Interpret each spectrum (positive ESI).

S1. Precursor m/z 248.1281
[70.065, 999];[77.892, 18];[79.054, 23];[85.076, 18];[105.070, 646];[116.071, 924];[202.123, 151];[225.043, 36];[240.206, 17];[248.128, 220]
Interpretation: Tentatively 1-(3-phenylpropanoyl)pyrrolidine-2-carboxylic acid, O=C(O)C1CCCN1C(=O)CCc1ccccc1 (C14H17NO3, [M+H]+). Class: Carboxylic acids and derivatives. (p = 0.69). Elutes at 303 s.
Chance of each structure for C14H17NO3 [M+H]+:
- 0.69 1-(3-phenylpropanoyl)pyrrolidine-2-carboxylic acid, O=C(O)C1CCCN1C(=O)CCc1ccccc1
- 0.31 other
Fragment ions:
- 70.065 C4H8N+
- 105.070 C8H9+
- 116.071 C5H10NO2+
- 202.123 C13H16NO+ (CH2O2 lost)
- 248.128 C14H18NO3+ precursor

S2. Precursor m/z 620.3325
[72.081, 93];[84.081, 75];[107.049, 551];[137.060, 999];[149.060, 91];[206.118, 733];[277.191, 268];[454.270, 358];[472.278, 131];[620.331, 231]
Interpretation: Likely formula C35H45N3O7 ([M+H]+, ion C35H46N3O7+). (p = 0.71). Elutes at 295 s.
Chance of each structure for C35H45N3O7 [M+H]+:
- 0.11 COc1cc(CCC(=O)NCCCCN(CCCNC(=O)CCc2ccc(O)cc2)C(=O)CCc2ccc(O)cc2)ccc1O (in silico)
- 0.03 COc1cc(CCC(=O)N(CCCCNC(=O)CCc2ccc(O)cc2)CCCNC(=O)CCc2ccc(O)cc2)ccc1O (in silico)
- 0.86 other
Fragment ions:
- 72.081 C4H10N+
- 84.081 C5H10N+
- 107.049 C7H7O+
- 137.060 C8H9O2+
- 149.060 C9H9O2+
- 206.118 C12H16NO2+
- 277.191 C16H25N2O2+
- 454.270 C26H36N3O4+
- 620.331 C35H46N3O7+ precursor

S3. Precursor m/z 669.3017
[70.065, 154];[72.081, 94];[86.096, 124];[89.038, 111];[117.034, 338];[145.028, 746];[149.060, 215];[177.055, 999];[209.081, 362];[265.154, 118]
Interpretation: Tentative composition C35H45N2O11+. (p = 0.78). Elutes at 278 s.
Fragment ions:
- 70.065 C4H8N+
- 72.081 C4H10N+
- 86.096 C5H12N+
- 89.038 C7H5+
- 117.034 C8H5O+
- 145.028 C9H5O2+
- 149.060 C9H9O2+
- 177.055 C10H9O3+
- 209.081 C11H13O4+
- 265.154 C14H21N2O3+

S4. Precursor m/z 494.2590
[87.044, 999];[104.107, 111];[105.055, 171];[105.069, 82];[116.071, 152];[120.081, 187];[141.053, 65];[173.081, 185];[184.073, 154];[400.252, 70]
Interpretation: Tentative composition C26H40NO6S+. Possibly formed in the source. (p = 0.78). Elutes at 301 s.
Fragment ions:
- 87.044 C4H7O2+
- 104.107 C5H14NO+
- 105.055 C4H9O3+
- 105.069 C8H9+
- 116.071 C5H10NO2+
- 120.081 C8H10N+
- 173.081 C8H13O4+
- 184.073 C9H12O4+•

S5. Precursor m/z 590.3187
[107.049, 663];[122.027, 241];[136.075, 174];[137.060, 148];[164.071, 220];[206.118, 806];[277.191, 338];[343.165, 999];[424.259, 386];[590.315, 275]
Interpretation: By mass alone: 136.075 C8H10NO+, 107.049 C7H7O+. Possible markers: 136.075 (tyrosine immonium). Elutes at 291 s.

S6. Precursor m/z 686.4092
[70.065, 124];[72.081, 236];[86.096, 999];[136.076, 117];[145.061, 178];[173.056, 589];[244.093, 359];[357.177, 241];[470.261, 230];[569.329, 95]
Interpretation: Likely formula C31H55N7O10 ([M+H]+, ion C31H56N7O10+). (p = 0.87). Elutes at 274 s.
Fragment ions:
- 70.065 C4H8N+
- 72.081 C4H10N+
- 86.096 C5H12N+
- 136.076 C8H10NO+
- 145.061 C5H9N2O3+
- 173.056 C6H9N2O4+
- 244.093 C9H14N3O5+
- 357.177 C15H25N4O6+
- 470.261 C21H36N5O7+
- 569.329 C26H45N6O8+

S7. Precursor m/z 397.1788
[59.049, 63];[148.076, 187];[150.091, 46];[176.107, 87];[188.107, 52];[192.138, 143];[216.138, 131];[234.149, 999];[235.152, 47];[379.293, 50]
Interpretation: Tentative composition C19H29N2O5S+. (p = 0.56). Elutes at 284 s.
Fragment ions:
- 59.049 C3H7O+
- 148.076 C9H10NO+
- 150.091 C9H12NO+
- 176.107 C11H14NO+
- 188.107 C12H14NO+
- 192.138 C12H18NO+
- 216.138 C14H18NO+
- 234.149 C14H20NO2+

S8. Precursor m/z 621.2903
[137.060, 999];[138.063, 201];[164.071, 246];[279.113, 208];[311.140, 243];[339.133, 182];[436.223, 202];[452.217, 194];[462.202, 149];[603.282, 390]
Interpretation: Tentative composition C33H41N4O8+. (p = 0.71). Elutes at 292 s.
Fragment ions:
- 137.060 C8H9O2+
- 164.071 C9H10NO2+
- 279.113 C17H15N2O2+
- 311.140 C18H19N2O3+
- 339.133 C19H19N2O4+
- 436.223 C25H30N3O4+
- 452.217 C25H30N3O5+
- 462.202 C26H28N3O5+
- 603.282 C33H39N4O7+ (H2O lost)

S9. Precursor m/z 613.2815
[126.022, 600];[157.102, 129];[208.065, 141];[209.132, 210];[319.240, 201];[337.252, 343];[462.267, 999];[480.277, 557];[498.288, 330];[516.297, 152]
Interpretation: Composition C26H49N2O10S2+; not identified further. Class: Steroids and steroid derivatives. (p = 0.97). Elutes at 319 s.
Fragment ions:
- 126.022 C2H8NO3S+
- 157.102 C12H13+
- 208.065 C7H14NO4S+
- 319.240 C16H35N2O2S+

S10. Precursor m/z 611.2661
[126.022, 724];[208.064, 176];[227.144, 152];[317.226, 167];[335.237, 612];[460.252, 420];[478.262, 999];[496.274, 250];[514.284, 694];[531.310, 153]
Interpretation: Likely formula C26H43NO10S2 ([M+NH4]+, ion C26H47N2O10S2+). (p = 0.85). Elutes at 288 s.
Chance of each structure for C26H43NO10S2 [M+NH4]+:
- 0.06 CC(CCC(=O)NCCS(=O)(=O)O)C1CCC2C3C(=O)CC4CC(OS(=O)(=O)O)CCC4(C)C3CC(O)C12C (in silico)
- 0.04 CC(CCC(=O)NCCS(=O)(=O)O)C1CCC2C3C(OS(=O)(=O)O)CC4CC(=O)CCC4(C)C3CC(O)C12C (in silico)
- 0.90 other
Fragment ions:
- 126.022 C2H8NO3S+
- 208.064 C7H14NO4S+
- 227.144 C16H19O+
- 514.284 C26H44NO7S+ (H3NO3S lost)
- 531.310 C26H47N2O7S+ (SO3 lost)

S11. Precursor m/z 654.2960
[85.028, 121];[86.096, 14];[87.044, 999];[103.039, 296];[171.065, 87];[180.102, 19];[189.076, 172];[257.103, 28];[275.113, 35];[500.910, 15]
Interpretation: Tentative composition C28H48NO16+. (p = 0.50). Elutes at 315 s.
Fragment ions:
- 85.028 C4H5O2+
- 87.044 C4H7O2+
- 103.039 C4H7O3+
- 171.065 C8H11O4+
- 189.076 C8H13O5+

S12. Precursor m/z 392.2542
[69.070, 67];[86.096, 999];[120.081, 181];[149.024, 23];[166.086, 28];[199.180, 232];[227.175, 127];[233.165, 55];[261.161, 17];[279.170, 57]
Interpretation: Tentatively Leu-Leu-Phe, CC(C)CC(N)C(=O)NC(CC(C)C)C(=O)NC(Cc1ccccc1)C(=O)O or a related isomer (C21H33N3O4, [M+H]+). Class: Polypeptides. (p = 0.52). Elutes at 271 s.
Chance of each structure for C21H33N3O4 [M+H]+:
- 0.21 Leu-Leu-Phe, CC(C)CC(N)C(=O)NC(CC(C)C)C(=O)NC(Cc1ccccc1)C(=O)O
- 0.05 Ile-Leu-Phe, CCC(C)C(N)C(=O)NC(CC(C)C)C(=O)NC(Cc1ccccc1)C(=O)O
- 0.05 Leu-Ile-Phe, CCC(C)C(NC(=O)C(N)CC(C)C)C(=O)NC(Cc1ccccc1)C(=O)O
- 0.04 Ile-Ile-Phe, CCC(C)C(N)C(=O)NC(C(=O)NC(Cc1ccccc1)C(=O)O)C(C)CC
- 0.65 other
Fragment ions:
- 69.070 C5H9+
- 86.096 C5H12N+
- 120.081 C8H10N+
- 199.180 C11H23N2O+
- 227.175 C12H23N2O2+
- 233.165 C14H21N2O+
- 279.170 C15H23N2O3+

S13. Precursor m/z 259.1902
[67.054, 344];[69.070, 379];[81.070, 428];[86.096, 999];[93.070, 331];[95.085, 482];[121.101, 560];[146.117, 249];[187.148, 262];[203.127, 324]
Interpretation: Losses from the precursor: C4H8 to 203.127. By mass alone: 95.085 C7H11+, 86.096 C5H12N+, 81.070 C6H9+, 69.070 C5H9+, 67.054 C5H7+. Possible markers: 86.096 (leucine or isoleucine immonium). Elutes at 271 s.

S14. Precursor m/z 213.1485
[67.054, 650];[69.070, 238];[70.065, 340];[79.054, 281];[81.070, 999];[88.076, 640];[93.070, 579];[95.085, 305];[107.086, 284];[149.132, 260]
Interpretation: Losses from the precursor: CH2O2 + H2O to 149.132. By mass alone: 149.132 C11H17+, 107.086 C8H11+, 95.085 C7H11+, 93.070 C7H9+, 81.070 C6H9+, 79.054 C6H7+, 69.070 C5H9+, 67.054 C5H7+. Elutes at 335 s.

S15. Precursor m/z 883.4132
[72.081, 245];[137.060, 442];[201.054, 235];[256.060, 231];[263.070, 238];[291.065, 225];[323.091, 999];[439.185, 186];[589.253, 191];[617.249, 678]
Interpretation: By mass alone: 137.060 C8H9O2+, 72.081 C4H10N+. Elutes at 300 s.

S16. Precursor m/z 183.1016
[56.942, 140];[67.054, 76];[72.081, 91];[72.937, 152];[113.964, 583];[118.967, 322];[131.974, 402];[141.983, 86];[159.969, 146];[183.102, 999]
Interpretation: Likely formula C10H14O3 ([M+H]+, ion C10H15O3+). Much of the strong signal is not assigned to this ion. Elutes at 331 s.

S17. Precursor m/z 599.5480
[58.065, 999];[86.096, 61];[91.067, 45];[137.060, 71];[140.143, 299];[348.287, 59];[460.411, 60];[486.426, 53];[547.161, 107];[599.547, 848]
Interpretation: Tentative composition C35H67N8+. A better scan would help confirm this. (p = 0.69). Elutes at 291 s.
Chance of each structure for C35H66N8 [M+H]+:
- 0.10 CC(C)(C)CC(C)(C)Nc1nc2nc(n1)N(C1CC(C)(C)NC(C)(C)C1)CCCCCCN2C1CC(C)(C)NC(C)(C)C1
- 0.06 Cc1nc(NC2CCCCC2)nc(N(CCCCCCN(C)C2CC(C)(C)NC(C)(C)C2)C2CC(C)(C)NC(C)(C)C2)n1
- 0.84 other
Fragment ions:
- 58.065 C3H8N+
- 86.096 C5H12N+
- 140.143 C9H18N+
- 348.287 C18H34N7+
- 460.411 C26H50N7+
- 599.547 C35H67N8+ precursor

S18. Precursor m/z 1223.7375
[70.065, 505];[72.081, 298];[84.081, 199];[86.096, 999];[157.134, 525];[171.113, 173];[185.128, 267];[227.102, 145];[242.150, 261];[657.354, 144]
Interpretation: Likely formula C28H49N7O8 ([2M+H]+, ion C56H99N14O16+). This ion alone may not settle the call. (p = 0.84). Elutes at 272 s.
Fragment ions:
- 70.065 C4H8N+
- 72.081 C4H10N+
- 84.081 C5H10N+
- 86.096 C5H12N+
- 157.134 C8H17N2O+
- 171.113 C8H15N2O2+
- 185.128 C9H17N2O2+
- 227.102 C10H15N2O4+
- 242.150 C11H20N3O3+

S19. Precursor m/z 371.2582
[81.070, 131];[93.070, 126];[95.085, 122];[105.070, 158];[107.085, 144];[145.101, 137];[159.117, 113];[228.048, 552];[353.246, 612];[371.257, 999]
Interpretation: By mass alone: 159.117 C12H15+, 145.101 C11H13+, 107.085 C8H11+, 105.070 C8H9+, 95.085 C7H11+, 93.070 C7H9+, 81.070 C6H9+. Elutes at 337 s.

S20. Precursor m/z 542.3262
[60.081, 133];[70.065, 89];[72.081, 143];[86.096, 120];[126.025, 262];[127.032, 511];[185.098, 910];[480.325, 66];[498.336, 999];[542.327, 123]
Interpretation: Losses from the precursor: CO2 to 498.336. By mass alone: 86.096 C5H12N+, 72.081 C4H10N+, 70.065 C4H8N+, 60.081 C3H10N+. Elutes at 283 s.

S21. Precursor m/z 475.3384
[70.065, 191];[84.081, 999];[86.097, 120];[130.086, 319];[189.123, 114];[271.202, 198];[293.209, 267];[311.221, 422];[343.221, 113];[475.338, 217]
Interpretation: Tentative composition C24H47N2O7+. (p = 0.69). Elutes at 279 s.
Fragment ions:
- 70.065 C4H8N+
- 84.081 C5H10N+
- 86.097 C5H12N+
- 130.086 C6H12NO2+
- 189.123 C8H17N2O3+
- 271.202 C14H27N2O3+
- 311.221 C18H31O4+
- 475.338 C24H47N2O7+ precursor

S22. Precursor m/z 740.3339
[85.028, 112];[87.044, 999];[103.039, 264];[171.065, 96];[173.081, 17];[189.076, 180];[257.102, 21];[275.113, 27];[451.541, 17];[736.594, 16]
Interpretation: Candidate ion formulas, none certain: C32H54NO18+ (76% of fragment height); C33H58NO13S2+ (82% of fragment height). Top candidate: [M+NH4]+ of C32H50O18. Assuming C32H54NO18+: fragment formulas: 189.076 C8H13O5+, 171.065 C8H11O4+, 103.039 C4H7O3+, 87.044 C4H7O2+, 85.028 C4H5O2+. Elutes at 329 s.

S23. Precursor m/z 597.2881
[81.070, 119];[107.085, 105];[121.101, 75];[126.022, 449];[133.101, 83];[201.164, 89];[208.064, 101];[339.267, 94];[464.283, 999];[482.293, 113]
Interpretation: Composition C26H49N2O9S2+; not identified further. Elutes at 322 s.

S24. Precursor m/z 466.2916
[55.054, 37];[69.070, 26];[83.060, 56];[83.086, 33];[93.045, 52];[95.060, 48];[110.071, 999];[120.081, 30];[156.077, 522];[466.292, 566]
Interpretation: Tentative composition C24H40N3O6+. Class: Carboxylic acids and derivatives. (p = 0.64). Elutes at 268 s.
Fragment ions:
- 83.060 C4H7N2+
- 93.045 C5H5N2+
- 95.060 C5H7N2+
- 110.071 C5H8N3+
- 156.077 C6H10N3O2+
- 466.292 C24H40N3O6+ precursor

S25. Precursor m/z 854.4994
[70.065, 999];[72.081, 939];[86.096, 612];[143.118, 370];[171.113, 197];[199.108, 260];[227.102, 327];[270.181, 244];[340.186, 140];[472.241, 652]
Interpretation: Likely formula C39H67N9O12 ([M+H]+, ion C39H68N9O12+). (p = 0.77). Elutes at 276 s.
Fragment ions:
- 70.065 C4H8N+
- 72.081 C4H10N+
- 86.096 C5H12N+
- 143.118 C7H15N2O+
- 171.113 C8H15N2O2+
- 199.108 C9H15N2O3+
- 227.102 C10H15N2O4+
- 270.181 C13H24N3O3+
- 340.186 C16H26N3O5+

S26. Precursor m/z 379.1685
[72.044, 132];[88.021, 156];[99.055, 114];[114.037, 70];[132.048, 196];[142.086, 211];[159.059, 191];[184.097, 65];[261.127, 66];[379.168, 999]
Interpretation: Tentative composition C19H27N2O4S+. (p = 0.80). Elutes at 307 s.
Chance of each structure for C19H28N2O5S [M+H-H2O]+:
- 0.21 CC(C)(CO)C(O)C(=O)NCCC(=O)NCCSC(=O)Cc1ccccc1 (in silico)
- 0.79 other
Fragment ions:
- 72.044 C3H6NO+
- 88.021 C3H6NS+
- 99.055 C4H7N2O+
- 114.037 C5H8NS+
- 132.048 C5H10NOS+
- 142.086 C7H12NO2+
- 159.059 C6H11N2OS+
- 184.097 C9H14NO3+
- 261.127 C11H21N2O3S+
- 379.168 C19H27N2O4S+ precursor

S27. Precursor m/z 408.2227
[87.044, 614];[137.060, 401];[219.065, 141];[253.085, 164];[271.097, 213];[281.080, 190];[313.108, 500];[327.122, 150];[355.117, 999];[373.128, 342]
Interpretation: By mass alone: 87.044 C4H7O2+. Elutes at 278 s.

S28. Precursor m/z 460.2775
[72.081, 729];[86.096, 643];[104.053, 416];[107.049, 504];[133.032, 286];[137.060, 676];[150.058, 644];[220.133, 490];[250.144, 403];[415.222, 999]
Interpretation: Tentative composition C20H38N5O7+. A better scan would help confirm this. (p = 0.69). Elutes at 268 s.
Fragment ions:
- 72.081 C4H10N+
- 86.096 C5H12N+
- 107.049 C7H7O+
- 137.060 C8H9O2+
- 220.133 C13H18NO2+
- 250.144 C14H20NO3+

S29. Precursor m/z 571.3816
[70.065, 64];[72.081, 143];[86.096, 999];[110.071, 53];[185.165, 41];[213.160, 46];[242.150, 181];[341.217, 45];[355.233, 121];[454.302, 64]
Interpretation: Tentatively CCC(C)C(N)C(=O)NC(C(=O)NCC(=O)NC(C)C(=O)NC(C(=O)NC(C(=O)O)C(C)C)C(C)C)C(C)CC or a related isomer (C27H50N6O7, [M+H]+). (p = 0.51). Elutes at 272 s.
Fragment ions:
- 70.065 C4H8N+
- 72.081 C4H10N+
- 86.096 C5H12N+
- 110.071 C5H8N3+
- 185.165 C10H21N2O+
- 213.160 C11H21N2O2+
- 242.150 C11H20N3O3+
- 341.217 C16H29N4O4+
- 355.233 C17H31N4O4+
- 454.302 C22H40N5O5+

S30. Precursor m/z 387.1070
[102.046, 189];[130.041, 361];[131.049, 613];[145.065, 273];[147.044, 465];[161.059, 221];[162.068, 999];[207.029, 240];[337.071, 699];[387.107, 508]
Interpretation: Tentatively Cleomiscosin B, COc1cc(C2Oc3c(c(OC)cc4ccc(=O)oc34)OC2CO)ccc1O or a related isomer (C20H18O8, [M+H]+). Class: Coumarinolignans. (p = 0.53). Elutes at 298 s.
Chance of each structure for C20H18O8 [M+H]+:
- 0.39 Cleomiscosin B, COc1cc(C2Oc3c(c(OC)cc4ccc(=O)oc34)OC2CO)ccc1O
- 0.35 Cleomiscosin A, COc1cc(C2Oc3c(OC)cc4ccc(=O)oc4c3OC2CO)ccc1O
- 0.26 other
Fragment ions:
- 102.046 C8H6+•
- 130.041 C9H6O+•
- 131.049 C9H7O+
- 145.065 C10H9O+
- 147.044 C9H7O2+
- 161.059 C10H9O2+
- 162.068 C10H10O2+•
- 207.029 C10H7O5+
- 337.071 C19H13O6+ (CH6O2 lost)
- 387.107 C20H19O8+ precursor

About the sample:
Sample origin: Mus musculus
Mass spectrometer: Q Exactive
This injection: material: feces; genotype: wild type; extract: 70% methanol
Title: BAAT knockout mouse metabolome
